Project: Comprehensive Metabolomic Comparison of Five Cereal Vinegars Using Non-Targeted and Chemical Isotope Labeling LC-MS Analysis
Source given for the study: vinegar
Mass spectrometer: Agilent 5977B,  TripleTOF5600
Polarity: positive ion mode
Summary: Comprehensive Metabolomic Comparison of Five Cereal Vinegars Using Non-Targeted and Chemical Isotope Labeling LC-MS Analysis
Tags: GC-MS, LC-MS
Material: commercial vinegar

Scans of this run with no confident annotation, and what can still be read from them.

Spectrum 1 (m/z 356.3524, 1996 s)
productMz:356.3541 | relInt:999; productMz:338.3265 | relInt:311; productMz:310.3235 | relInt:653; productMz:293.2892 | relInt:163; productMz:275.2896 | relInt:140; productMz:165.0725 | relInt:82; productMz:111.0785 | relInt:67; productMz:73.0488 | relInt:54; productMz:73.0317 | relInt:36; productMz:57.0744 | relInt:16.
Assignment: Tentative composition C22H46NO2+.

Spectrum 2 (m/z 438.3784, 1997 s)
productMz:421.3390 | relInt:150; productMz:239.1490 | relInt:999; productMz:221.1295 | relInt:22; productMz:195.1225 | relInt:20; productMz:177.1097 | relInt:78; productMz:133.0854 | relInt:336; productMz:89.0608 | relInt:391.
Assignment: Ion C23H52NO6+, likely [M+NH4]+ of C23H48O6; structure open. Likely class: Organooxygen compounds. Confidence 0.87.
Ranked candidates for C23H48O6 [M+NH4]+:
- 2-[2-[2-[2-(2-tridecoxyethoxy)ethoxy]ethoxy]ethoxy]ethanol, CCCCCCCCCCCCCOCCOCCOCCOCCOCCO: 20%
- CCCCCCCCCCCC(C)OCCOCCOCCOCCOCCO (in silico): 11%
- none of these: 69%
Peaks:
- m/z 239.1490 C10H23O6+ (loss of C13H29N)

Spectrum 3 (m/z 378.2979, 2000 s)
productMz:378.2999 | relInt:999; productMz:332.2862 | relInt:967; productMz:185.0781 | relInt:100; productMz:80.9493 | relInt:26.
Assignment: Tentative composition C21H41NNaO3+. Another ion of the same compound would help confirm this.

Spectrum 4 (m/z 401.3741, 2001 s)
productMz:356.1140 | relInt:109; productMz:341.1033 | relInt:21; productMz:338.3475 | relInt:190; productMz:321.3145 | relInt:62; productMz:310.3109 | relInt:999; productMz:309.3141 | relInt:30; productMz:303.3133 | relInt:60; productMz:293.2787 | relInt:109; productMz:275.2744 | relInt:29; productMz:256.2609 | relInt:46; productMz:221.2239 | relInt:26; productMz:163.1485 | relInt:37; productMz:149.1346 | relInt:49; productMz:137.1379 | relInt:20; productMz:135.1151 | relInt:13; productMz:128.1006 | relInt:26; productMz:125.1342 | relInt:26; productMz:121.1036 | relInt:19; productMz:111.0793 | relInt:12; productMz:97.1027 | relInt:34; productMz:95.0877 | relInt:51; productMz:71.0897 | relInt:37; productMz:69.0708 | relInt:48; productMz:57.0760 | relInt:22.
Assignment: Tentative composition C23H49N2O3+. A better scan would help confirm this. Confidence 0.77.
Peaks:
- m/z 69.0708 C5H9+
- m/z 310.3109 C20H40NO+ (loss of C3H9NO2)
- m/z 321.3145 C22H41O+ (loss of CH8N2O2)

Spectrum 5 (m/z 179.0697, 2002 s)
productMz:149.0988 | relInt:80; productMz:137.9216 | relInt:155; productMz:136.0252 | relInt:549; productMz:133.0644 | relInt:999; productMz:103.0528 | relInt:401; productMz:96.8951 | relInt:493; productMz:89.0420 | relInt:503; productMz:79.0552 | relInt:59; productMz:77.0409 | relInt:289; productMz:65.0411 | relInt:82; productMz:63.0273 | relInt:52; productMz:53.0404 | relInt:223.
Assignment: Ion C10H11O3+, likely [M+H]+ of C10H10O3; structure open. Much of the strong signal is not assigned to this ion.

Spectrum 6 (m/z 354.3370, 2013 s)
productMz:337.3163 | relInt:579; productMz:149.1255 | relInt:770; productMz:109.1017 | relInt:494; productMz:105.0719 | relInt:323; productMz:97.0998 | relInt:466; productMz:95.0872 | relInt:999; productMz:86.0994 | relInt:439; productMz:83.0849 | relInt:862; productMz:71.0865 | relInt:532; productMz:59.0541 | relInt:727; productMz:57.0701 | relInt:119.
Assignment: Tentative composition C22H44NO2+.

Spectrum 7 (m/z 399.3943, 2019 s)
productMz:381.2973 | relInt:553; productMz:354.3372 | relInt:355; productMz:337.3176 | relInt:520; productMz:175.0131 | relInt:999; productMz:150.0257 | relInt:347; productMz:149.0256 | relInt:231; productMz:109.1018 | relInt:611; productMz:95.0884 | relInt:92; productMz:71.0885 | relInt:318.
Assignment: Precursor loses C2H7N to 354.3372. By mass alone: 109.1018 C8H13+. No confident formula. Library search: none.

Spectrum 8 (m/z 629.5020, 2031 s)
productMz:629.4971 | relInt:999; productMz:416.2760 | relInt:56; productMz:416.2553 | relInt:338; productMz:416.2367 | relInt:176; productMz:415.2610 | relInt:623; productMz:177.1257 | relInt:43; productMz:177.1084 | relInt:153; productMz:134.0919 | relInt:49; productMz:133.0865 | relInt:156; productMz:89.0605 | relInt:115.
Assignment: Tentative composition C32H70NO10+. What was isolated is the M+1 isotope of that ion.

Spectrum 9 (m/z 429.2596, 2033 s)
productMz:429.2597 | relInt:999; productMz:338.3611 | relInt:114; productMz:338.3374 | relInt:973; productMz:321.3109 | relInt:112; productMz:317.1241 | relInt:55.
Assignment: Tentative composition C24H38NaO5+. A better scan would help confirm this.

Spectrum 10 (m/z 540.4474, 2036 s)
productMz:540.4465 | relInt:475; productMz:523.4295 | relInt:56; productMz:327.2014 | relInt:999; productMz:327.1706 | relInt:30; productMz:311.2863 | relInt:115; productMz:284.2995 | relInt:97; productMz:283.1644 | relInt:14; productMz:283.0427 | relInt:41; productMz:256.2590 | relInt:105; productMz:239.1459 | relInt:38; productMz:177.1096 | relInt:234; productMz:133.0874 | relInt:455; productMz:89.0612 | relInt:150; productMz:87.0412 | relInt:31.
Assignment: Tentative composition C28H62NO8+. A better scan would help confirm this.

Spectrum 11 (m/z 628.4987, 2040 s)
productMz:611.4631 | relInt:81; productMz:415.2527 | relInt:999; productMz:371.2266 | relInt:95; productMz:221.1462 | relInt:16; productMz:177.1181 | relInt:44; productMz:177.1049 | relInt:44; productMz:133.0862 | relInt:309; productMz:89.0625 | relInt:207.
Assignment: Ion C32H70NO10+, likely [M+NH4]+ of C32H66O10; structure open. A better scan would help confirm this. Confidence 0.86.
Ranked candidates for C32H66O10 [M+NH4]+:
- CCCCCCCCCCCCCCOCCOCCOCCOCCOCCOCCOCCOCCOCCO: 31%
- CCCCCCCCCCCCC(C)OCCOCCOCCOCCOCCOCCOCCOCCOCCO (in silico): 3%
- none of these: 66%
Peaks:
- m/z 133.0862 C6H13O3+
- m/z 371.2266 C16H35O9+
- m/z 415.2527 C18H39O10+

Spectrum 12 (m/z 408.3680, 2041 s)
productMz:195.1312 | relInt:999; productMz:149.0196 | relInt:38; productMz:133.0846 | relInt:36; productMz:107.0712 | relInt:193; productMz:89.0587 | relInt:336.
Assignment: Tentative composition C22H50NO5+. Much of the strong signal is not assigned to this ion.

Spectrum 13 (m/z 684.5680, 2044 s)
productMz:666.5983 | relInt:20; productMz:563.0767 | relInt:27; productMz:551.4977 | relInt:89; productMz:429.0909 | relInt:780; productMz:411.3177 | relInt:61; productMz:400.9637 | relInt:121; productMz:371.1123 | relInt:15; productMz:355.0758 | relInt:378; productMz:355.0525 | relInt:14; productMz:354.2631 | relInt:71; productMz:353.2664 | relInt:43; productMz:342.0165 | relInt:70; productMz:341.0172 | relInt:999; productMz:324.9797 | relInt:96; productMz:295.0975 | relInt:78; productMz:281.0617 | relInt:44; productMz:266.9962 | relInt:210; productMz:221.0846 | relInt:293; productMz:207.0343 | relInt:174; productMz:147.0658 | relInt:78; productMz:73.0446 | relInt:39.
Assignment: Reads as siloxane background ion. Confidence 0.95.

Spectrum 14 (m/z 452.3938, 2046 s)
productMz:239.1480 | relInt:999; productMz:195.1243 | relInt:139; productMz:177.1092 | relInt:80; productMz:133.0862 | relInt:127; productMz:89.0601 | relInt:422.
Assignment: Tentative composition C24H54NO6+. A better scan would help confirm this.

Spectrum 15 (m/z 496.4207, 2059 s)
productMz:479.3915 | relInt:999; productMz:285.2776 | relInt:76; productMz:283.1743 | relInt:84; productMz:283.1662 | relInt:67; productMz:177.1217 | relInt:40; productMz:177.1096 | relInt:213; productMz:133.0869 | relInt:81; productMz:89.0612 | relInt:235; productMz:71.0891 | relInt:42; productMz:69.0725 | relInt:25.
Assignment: Tentative composition C26H58NO7+. This spectrum alone may not be enough to confirm it.

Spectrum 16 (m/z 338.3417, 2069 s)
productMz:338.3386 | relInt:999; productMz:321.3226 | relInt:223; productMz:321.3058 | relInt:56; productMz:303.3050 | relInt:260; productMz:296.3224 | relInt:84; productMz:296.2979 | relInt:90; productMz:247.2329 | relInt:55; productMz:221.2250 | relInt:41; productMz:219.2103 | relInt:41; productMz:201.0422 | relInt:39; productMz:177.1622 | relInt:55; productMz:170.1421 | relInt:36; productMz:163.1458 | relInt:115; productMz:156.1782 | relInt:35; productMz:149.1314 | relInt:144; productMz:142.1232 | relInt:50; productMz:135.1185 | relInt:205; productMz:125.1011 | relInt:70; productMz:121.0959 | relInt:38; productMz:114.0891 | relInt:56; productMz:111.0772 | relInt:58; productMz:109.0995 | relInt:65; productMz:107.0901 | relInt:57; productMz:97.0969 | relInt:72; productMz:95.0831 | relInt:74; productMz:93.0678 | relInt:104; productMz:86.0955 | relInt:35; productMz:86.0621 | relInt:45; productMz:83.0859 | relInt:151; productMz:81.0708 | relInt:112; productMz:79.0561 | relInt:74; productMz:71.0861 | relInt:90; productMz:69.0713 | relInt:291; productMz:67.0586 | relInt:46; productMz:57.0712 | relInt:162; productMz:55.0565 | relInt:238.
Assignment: Precursor loses H2O + NH3 to 303.3050. By mass alone: 142.1232 C8H16NO+, 83.0859 C6H11+, 81.0708 C6H9+, 71.0861 C5H11+. No confident formula. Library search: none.
